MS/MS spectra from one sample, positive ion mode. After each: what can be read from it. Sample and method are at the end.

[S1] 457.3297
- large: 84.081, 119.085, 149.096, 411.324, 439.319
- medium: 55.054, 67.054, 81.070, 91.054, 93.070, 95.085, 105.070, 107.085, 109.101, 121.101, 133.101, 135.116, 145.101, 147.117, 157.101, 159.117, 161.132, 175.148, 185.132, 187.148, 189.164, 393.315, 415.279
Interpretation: Losses from the precursor: H2O to 439.319, CH2O2 to 411.324, CH2O2 + H2O to 393.315. Small ions: 161.132 C12H17+, 159.117 C12H15+, 157.101 C12H13+, 149.096 C10H13O+, 147.117 C11H15+, 145.101 C11H13+, 135.116 C10H15+, 133.101 C10H13+, 121.101 C9H13+, 119.085 C9H11+, 109.101 C8H13+, 107.085 C8H11+, 105.070 C8H9+, 95.085 C7H11+, 93.070 C7H9+, 91.054 C7H7+, 84.081 C5H10N+, 81.070 C6H9+, 67.054 C5H7+, 55.054 C4H7+. Possible markers: 84.081 (lysine or pipecolate immonium). No confident formula. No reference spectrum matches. Retention 393 s.

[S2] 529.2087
- large: 529.206 [precursor]
- medium: 81.070 [C6H9+], 91.054 [C7H7+], 107.085 [C8H11+], 144.081 [C10H10N+], 146.097 [C10H12N+], 148.075 [C9H10NO+], 172.076 [C11H10NO+], 187.085, 189.102 [C11H13N2O+], 215.081 [C12H11N2O2+], 255.114, 255.209, 411.197, 429.208, 447.207, 452.198 [C28H26N3O3+ (loss of CH3NO3)], 456.177 [C26H24N4O4+•], 465.189 [C25H27N3O6+•], 467.209 [C28H27N4O3+ (loss of CH2O3)], 488.226, 511.194, 512.181 [C29H26N3O6+ (loss of NH3)]
- small: 93.070 [C7H9+], 153.874, 159.091 [C10H11N2+], 265.098 [C16H13N2O2+], 295.111 [C22H15O+]
Interpretation: Ion formula probably C29H29N4O6+. This scan alone may not settle the call. Retention 401 s.

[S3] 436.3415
- large: 57.034 [C3H5O+], 67.054 [C5H7+], 79.054 [C6H7+], 81.070 [C6H9+], 93.070 [C7H9+], 95.085 [C7H11+], 105.070 [C8H9+], 107.085 [C8H11+], 117.070 [C9H9+], 119.085 [C9H11+], 121.101 [C9H13+], 129.070 [C10H9+], 131.085 [C10H11+], 133.101 [C10H13+], 143.085 [C11H11+], 145.101 [C11H13+]
- medium: 55.054 [C4H7+], 69.070 [C5H9+], 109.101 [C8H13+], 117.054 [C5H9O3+], 135.117 [C10H15+], 157.101 [C12H13+], 159.117 [C12H15+], 169.101 [C13H13+], 171.117 [C13H15+], 173.132 [C13H17+], 185.132 [C14H17+], 187.148 [C14H19+]
Interpretation: Tentatively the lipid MG 23:5 (C26H42O4, [M+NH4]+). Retention 479 s.

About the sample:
Organism: Mus musculus
Acquired on: Q Exactive
Study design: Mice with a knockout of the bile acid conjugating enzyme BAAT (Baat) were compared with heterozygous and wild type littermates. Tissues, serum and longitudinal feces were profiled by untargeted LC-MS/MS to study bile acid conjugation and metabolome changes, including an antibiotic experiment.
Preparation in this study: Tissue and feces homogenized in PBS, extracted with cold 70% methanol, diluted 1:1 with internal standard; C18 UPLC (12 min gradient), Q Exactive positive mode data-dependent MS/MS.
Sample: genotype: heterozygous Baat knockout; material: feces; extract: 70% methanol
Data set: BAAT knockout mouse metabolome
Repository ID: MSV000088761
